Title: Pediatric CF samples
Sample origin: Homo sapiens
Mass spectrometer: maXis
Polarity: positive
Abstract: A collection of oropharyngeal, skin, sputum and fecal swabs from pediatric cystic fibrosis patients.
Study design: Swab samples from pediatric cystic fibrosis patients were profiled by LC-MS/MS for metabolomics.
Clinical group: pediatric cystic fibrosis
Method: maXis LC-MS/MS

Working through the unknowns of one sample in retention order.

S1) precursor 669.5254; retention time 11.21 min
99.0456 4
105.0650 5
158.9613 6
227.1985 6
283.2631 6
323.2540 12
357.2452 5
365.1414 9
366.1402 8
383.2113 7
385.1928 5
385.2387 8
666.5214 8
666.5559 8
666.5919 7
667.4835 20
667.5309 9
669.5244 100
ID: Small ions: 105.0650 C3H9N2O2+.

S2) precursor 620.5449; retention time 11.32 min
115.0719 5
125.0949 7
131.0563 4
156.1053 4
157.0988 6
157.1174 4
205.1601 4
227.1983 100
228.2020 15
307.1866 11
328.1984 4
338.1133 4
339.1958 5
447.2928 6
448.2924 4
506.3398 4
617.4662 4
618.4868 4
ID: Tentative composition C35H74NO7+. A better scan would help confirm this.

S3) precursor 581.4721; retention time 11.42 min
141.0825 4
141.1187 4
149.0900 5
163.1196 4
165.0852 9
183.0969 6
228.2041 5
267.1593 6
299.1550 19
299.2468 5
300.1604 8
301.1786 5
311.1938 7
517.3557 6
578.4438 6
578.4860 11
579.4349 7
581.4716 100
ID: Tentative composition C33H66NaO6+. This ion alone may not settle the call.

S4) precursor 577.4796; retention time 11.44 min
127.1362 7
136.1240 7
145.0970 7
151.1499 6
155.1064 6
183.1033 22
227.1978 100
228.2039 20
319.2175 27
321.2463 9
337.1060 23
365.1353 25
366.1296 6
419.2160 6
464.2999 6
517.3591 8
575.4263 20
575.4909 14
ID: Small ions: 155.1064 C9H15O2+, 145.0970 C6H13N2O2+.

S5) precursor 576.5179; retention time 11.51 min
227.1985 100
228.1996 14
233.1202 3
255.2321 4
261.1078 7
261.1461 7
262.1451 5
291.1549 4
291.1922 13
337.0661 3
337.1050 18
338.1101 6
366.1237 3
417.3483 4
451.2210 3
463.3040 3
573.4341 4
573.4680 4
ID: Composition C33H70NO6+; not identified further. A better scan would help confirm this.

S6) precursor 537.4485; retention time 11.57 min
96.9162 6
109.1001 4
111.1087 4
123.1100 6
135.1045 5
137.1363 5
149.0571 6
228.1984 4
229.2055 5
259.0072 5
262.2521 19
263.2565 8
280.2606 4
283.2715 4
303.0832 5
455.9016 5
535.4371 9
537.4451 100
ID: Tentative composition C31H62NaO5+. This ion alone may not settle the call.

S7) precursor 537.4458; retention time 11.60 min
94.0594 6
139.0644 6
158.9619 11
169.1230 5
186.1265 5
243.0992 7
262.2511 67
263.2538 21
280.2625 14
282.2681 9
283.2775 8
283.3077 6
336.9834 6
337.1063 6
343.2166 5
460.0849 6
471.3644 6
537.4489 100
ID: Tentative composition C31H62NaO5+. This ion alone may not settle the call. Some main peaks are unassigned, so the spectrum may be mixed.

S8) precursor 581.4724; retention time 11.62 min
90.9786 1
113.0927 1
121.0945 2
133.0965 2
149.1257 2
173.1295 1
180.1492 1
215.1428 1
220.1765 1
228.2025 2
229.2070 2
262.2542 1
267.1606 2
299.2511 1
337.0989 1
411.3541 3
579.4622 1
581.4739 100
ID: Composition C33H66NaO6+; not identified further. This ion alone may not settle the call.

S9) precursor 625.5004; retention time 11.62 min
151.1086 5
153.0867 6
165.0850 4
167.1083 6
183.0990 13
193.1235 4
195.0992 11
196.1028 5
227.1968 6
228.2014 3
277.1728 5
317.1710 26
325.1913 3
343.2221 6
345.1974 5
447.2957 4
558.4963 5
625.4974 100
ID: Tentative composition C35H70NaO7+. This ion alone may not settle the call.

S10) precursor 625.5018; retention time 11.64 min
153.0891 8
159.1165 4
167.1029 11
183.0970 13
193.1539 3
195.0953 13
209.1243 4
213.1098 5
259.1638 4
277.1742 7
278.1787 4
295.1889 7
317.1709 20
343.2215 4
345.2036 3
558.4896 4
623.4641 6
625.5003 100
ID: Tentative composition C35H70NaO7+. This ion alone may not settle the call.

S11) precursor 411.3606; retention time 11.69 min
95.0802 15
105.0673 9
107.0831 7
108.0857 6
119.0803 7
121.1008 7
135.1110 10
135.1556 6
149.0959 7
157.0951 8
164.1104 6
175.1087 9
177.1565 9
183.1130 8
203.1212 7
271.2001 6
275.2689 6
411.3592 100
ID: Tentative composition C29H47O+. A better scan would help confirm this.

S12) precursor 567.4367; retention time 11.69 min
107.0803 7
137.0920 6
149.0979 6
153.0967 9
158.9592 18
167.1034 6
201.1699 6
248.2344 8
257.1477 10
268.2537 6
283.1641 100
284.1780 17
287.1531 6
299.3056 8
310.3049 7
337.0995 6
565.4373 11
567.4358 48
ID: Tentative composition C37H59O4+. A better scan would help confirm this. Some main peaks are unassigned, so the spectrum may be mixed.

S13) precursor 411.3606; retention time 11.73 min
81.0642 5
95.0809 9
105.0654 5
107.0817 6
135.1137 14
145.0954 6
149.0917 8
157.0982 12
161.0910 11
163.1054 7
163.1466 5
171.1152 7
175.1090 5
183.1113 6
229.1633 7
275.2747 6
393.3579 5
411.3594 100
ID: Tentative composition C29H47O+.

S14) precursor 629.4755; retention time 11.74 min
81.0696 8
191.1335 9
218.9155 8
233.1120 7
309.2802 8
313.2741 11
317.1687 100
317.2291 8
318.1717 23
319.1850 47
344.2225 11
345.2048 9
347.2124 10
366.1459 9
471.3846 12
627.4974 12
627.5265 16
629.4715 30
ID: Tentative composition C39H65O6+. A better scan would help confirm this. Some main peaks are unassigned, so the spectrum may be mixed.

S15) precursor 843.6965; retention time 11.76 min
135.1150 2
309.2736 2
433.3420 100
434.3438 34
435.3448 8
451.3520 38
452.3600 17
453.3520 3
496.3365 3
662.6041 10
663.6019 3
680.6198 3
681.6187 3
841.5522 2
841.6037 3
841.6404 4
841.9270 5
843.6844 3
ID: Tentative composition C58H92NaO2+.
Annotated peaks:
  m/z 433.3420 C29H46NaO+
  m/z 451.3520 C29H48NaO2+
  m/z 452.3600 C29H49NaO2+•

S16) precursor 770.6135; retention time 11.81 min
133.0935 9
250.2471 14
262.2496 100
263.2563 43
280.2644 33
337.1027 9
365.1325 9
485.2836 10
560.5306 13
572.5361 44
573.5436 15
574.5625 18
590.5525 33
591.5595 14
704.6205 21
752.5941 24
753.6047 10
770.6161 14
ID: Composition C44H84NO9+; not identified further. A better scan would help confirm this.

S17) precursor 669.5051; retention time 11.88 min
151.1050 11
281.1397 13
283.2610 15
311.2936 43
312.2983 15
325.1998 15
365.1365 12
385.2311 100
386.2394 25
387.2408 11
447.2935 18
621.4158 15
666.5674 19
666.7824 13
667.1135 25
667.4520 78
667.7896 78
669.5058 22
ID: Tentative composition C42H69O6+. A better scan would help confirm this. Some main peaks are unassigned, so the spectrum may be mixed.

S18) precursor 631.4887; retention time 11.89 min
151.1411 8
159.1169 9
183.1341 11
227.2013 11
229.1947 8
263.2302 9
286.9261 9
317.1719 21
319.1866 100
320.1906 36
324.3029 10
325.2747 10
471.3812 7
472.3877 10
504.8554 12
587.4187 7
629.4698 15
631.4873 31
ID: Small ions: 159.1169 C12H15+.

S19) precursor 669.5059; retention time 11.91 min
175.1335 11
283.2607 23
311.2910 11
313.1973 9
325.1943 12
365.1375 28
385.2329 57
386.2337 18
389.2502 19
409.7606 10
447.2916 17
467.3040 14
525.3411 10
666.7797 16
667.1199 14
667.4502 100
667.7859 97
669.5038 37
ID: Tentative composition C42H69O6+. A better scan would help confirm this. Some main peaks are unassigned, so the spectrum may be mixed.

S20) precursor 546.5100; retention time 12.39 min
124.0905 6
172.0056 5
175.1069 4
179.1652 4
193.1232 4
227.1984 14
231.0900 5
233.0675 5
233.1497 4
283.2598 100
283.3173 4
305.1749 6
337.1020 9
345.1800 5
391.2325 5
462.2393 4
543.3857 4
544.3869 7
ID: Tentative composition C32H68NO5+. A better scan would help confirm this. Some main peaks are unassigned, so the spectrum may be mixed.

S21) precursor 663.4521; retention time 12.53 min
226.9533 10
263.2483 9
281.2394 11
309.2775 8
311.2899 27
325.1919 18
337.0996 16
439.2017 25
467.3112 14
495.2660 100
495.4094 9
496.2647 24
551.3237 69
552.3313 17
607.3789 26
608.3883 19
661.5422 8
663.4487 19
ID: Tentatively Tris(2,4-di-tert-butylphenyl)phosphate, CC(C)(C)c1ccc(OP(=O)(Oc2ccc(C(C)(C)C)cc2C(C)(C)C)Oc2ccc(C(C)(C)C)cc2C(C)(C)C)c(C(C)(C)C)c1 or a related isomer (C42H63O4P, [M+H]+).

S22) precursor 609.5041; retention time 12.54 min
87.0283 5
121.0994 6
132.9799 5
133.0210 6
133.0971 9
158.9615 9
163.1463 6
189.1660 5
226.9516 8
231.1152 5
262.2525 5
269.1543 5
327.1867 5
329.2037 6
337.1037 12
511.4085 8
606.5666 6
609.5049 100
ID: Tentative composition C37H69O6+. A better scan would help confirm this.

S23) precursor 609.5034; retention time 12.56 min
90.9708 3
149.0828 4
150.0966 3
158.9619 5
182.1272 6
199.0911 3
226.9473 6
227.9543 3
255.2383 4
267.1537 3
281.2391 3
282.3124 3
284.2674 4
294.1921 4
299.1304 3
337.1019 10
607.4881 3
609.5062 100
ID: Tentative composition C37H69O6+. A better scan would help confirm this.

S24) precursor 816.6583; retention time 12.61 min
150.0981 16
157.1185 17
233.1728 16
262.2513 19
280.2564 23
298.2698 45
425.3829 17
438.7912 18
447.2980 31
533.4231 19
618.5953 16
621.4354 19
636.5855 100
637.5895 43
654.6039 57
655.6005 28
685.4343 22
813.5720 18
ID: Tentatively the lipid HexCer 40:1;O4 (C46H89NO10, [M+H]+). A better scan would help confirm this.
Annotated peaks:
  m/z 233.1728 C12H25O4+
  m/z 262.2513 C18H32N+
  m/z 447.2980 C26H41NO5+•
  m/z 618.5953 C44H76N+
  m/z 636.5855 C44H76O2+•
  m/z 654.6039 C40H80NO5+
  m/z 655.6005 C44H79O3+

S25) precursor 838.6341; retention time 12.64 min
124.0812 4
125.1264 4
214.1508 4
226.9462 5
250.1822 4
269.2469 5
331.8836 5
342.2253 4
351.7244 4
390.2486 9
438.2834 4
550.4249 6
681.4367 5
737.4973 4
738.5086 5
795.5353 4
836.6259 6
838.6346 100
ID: Tentative composition C46H89NNaO10+. This ion alone may not settle the call.
